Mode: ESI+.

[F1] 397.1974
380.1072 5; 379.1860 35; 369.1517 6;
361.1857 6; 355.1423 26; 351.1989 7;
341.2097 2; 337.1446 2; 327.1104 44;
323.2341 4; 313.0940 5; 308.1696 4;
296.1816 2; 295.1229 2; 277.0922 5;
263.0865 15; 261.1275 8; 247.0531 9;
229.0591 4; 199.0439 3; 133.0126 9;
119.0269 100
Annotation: Ion formula probably C24H29O5+. Much of the strong signal is not assigned to this ion. It comes off at 10.2 min.

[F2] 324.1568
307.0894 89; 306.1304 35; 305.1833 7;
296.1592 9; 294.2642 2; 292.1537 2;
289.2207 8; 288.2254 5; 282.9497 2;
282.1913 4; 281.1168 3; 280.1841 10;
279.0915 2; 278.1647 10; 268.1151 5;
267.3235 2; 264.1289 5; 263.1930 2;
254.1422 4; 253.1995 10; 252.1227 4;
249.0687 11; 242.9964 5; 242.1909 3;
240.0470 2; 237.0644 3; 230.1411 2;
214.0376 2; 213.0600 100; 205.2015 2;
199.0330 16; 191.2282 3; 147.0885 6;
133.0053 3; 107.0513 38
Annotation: Ion formula probably C20H22NO3+. This scan alone may not settle the call. Much of the strong signal is not assigned to this ion. It comes off at 8.2 min.

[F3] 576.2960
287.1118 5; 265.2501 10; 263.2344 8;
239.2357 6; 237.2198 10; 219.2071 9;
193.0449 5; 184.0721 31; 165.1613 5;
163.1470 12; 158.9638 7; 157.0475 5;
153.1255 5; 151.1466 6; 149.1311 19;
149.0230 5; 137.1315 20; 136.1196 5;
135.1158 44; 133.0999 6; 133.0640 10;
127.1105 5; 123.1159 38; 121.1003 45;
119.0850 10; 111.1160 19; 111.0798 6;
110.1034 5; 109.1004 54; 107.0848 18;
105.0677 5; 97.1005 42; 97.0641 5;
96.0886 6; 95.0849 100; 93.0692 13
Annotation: Candidate ion formulas, none certain: C27H46NO12+ 0.84. The first would be C27H42O12 as [M+NH4]+. Assuming C27H46NO12+: fragments: 265.2501 C18H33O+, 263.2344 C18H31O+, 239.2357 C16H31O+, 237.2198 C16H29O+, 163.1470 C12H19+, 157.0475 C7H9O4+, 153.1255 C10H17O+, 151.1466 C11H19+, 149.1311 C11H17+, 149.0230 C8H5O3+, 137.1315 C10H17+, 135.1158 C10H15+, 133.0999 C10H13+, 133.0640 C9H9O+, 127.1105 C8H15O+, 123.1159 C9H15+, 121.1003 C9H13+, 119.0850 C9H11+, 111.1160 C8H15+, 111.0798 C7H11O+, 109.1004 C8H13+, 107.0848 C8H11+, 97.1005 C7H13+, 97.0641 C6H9O+, 95.0849 C7H11+, 93.0692 C7H9+. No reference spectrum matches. It comes off at 9.5 min.

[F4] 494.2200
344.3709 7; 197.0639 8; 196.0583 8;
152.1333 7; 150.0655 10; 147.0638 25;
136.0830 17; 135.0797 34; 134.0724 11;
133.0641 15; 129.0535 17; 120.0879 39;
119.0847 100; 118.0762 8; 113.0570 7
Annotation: Low-mass fragments fit 135.0797 C9H11O+, 129.0535 C6H9O3+, 119.0847 C9H11+. Formula: undetermined. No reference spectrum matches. It comes off at 10.3 min.

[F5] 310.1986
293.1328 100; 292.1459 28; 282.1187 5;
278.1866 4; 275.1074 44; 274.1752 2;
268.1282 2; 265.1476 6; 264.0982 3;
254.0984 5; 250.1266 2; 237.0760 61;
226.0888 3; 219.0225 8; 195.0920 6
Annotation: Ion formula C17H28NO4+; adduct and structure open. This scan alone may not settle the call. Much of the strong signal is not assigned to this ion. It comes off at 11.6 min.

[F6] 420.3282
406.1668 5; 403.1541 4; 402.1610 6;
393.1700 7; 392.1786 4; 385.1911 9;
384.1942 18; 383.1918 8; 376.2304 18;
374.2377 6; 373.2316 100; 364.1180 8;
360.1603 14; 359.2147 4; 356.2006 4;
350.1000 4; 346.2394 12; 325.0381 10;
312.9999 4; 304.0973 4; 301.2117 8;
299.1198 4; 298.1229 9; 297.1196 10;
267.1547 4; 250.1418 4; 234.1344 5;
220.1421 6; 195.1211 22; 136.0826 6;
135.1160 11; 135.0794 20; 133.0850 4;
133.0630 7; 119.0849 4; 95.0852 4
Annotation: Low-mass fragments fit 135.1160 C10H15+, 135.0794 C9H11O+. Formula: undetermined. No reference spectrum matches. It comes off at 11.9 min.

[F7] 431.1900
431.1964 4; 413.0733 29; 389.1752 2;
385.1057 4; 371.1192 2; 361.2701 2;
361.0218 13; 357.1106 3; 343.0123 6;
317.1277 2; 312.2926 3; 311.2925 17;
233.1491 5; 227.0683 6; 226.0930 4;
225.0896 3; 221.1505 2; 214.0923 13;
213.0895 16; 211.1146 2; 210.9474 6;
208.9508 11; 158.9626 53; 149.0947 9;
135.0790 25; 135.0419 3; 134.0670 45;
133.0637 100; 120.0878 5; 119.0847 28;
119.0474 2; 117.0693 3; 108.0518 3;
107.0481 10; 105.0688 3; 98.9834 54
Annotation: Low-mass fragments fit 149.0947 C10H13O+, 119.0847 C9H11+, 107.0481 C7H7O+. Formula: undetermined. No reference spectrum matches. It comes off at 9.1 min.

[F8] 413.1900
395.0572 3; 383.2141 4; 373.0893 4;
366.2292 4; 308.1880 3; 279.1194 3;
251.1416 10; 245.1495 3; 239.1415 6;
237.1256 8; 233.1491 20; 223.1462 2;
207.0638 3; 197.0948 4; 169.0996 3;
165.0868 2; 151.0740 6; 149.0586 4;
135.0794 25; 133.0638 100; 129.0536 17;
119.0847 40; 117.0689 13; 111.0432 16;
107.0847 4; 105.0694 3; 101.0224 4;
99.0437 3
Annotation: Low-mass fragments fit 135.0794 C9H11O+, 129.0536 C6H9O3+, 119.0847 C9H11+, 117.0689 C9H9+, 111.0432 C6H7O2+. Candidate ion formulas, none certain: C22H30NaO6+ 0.21. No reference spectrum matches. It comes off at 8.5 min.

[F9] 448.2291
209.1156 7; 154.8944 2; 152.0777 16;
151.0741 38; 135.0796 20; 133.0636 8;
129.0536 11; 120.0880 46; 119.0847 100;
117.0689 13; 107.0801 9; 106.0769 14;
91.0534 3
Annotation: Low-mass fragments fit 135.0796 C9H11O+, 129.0536 C6H9O3+, 119.0847 C9H11+, 117.0689 C9H9+, 107.0801 C3H11N2O2+. Formula: undetermined. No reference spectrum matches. It comes off at 8.7 min.

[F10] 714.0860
697.0596 100 C36H25O9S3+ (loss of NH3); 633.1017 7; 616.0948 9;
505.1835 2; 373.8832 2; 265.1035 2;
233.0248 19 C12H9O3S+; 218.2488 2; 201.0358 2;
197.0690 4; 185.0589 6 C12H9O2+; 181.9816 2;
155.0089 4; 107.8937 3
Annotation: C36H28NO9S3+; most likely C36H24O9S3 as [M+NH4]+. No structure assigned. It comes off at 10.5 min.
Candidates for C36H24O9S3 [M+NH4]+, with the chance of each: O=S1(=O)c2ccc(cc2)Oc2ccc(cc2)S(=O)(=O)c2ccc(cc2)Oc2ccc(cc2)S(=O)(=O)c2ccc(cc2)Oc2ccc1cc2 (0.30); O=S(=O)(c1ccc(Oc2ccccc2)cc1)c1ccc2c(c1)S(=O)(=O)c1cc(S(=O)(=O)c3ccc(Oc4ccccc4)cc3)ccc1O2 (in silico) (0.03); something else (0.67)

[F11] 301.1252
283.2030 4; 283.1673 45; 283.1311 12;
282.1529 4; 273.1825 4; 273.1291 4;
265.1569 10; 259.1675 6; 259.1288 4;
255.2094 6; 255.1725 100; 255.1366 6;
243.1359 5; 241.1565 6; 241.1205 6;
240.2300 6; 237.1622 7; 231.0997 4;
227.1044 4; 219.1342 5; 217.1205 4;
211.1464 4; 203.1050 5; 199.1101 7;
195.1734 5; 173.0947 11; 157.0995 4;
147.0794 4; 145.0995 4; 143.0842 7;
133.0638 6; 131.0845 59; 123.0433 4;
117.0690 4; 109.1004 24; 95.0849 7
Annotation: Low-mass fragments fit 143.0842 C11H11+, 131.0845 C10H11+, 109.1004 C8H13+, 95.0849 C7H11+. Formula: undetermined. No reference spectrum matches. It comes off at 11.1 min.

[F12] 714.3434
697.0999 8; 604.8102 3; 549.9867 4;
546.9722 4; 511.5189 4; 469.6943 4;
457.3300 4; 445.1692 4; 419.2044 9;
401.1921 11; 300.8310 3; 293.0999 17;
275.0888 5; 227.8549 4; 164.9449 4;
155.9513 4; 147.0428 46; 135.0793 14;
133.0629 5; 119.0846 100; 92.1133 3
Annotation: Low-mass fragments fit 135.0793 C9H11O+, 119.0846 C9H11+. Candidate ion formulas, none certain: C38H52NO12+ 0.25. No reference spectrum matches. It comes off at 8.7 min.

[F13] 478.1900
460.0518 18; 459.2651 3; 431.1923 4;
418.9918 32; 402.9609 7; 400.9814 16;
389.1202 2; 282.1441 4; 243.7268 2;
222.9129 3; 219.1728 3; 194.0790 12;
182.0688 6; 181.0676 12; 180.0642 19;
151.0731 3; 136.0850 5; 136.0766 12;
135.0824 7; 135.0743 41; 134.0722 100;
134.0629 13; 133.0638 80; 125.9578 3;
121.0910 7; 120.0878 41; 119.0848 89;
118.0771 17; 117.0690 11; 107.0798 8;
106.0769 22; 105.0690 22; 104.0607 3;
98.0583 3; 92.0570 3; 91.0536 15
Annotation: Low-mass fragments fit 119.0848 C9H11+, 117.0690 C9H9+, 105.0690 C8H9+, 91.0536 C7H7+. Formula: undetermined. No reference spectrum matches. It comes off at 10.4 min.

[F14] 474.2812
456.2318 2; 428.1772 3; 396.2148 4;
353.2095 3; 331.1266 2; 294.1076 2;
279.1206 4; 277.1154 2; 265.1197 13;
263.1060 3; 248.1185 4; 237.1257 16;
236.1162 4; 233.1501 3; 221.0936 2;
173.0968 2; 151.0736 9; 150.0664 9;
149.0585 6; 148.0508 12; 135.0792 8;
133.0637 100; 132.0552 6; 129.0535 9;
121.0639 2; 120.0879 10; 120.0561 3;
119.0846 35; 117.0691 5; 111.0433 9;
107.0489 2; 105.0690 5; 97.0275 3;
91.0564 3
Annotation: Low-mass fragments fit 135.0792 C9H11O+, 129.0535 C6H9O3+, 119.0846 C9H11+, 117.0691 C9H9+, 111.0433 C6H7O2+, 105.0690 C8H9+. Formula: undetermined. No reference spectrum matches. It comes off at 9.6 min.

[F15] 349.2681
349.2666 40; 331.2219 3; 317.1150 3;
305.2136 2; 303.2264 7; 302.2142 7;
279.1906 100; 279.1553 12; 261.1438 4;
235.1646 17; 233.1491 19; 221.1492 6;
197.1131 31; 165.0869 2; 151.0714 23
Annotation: Formula: undetermined. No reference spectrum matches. It comes off at 9.7 min.

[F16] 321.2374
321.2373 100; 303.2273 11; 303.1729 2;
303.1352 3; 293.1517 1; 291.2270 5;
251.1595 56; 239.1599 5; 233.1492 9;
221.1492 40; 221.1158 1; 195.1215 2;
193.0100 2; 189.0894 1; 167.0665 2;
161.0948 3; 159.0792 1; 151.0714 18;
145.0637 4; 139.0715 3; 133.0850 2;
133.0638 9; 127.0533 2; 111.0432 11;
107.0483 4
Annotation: Neutral losses: H2O to 303.2273. Low-mass fragments fit 111.0432 C6H7O2+, 107.0483 C7H7O+. Candidate ion formulas, none certain: C18H34NaO3+ 0.25. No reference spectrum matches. It comes off at 12.0 min.

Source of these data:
Organism: Homo sapiens
MS platform: LTQ Orbitrap Velos
Preparation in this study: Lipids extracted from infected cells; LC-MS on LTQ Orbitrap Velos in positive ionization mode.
Sample: method: lipidomics, positive ionization, LTQ Orbitrap Velos; strain: 2B4; time: 60 h post-infection; treatment: icSARS-CoV infection; dose: MOI 5; material: cells
Data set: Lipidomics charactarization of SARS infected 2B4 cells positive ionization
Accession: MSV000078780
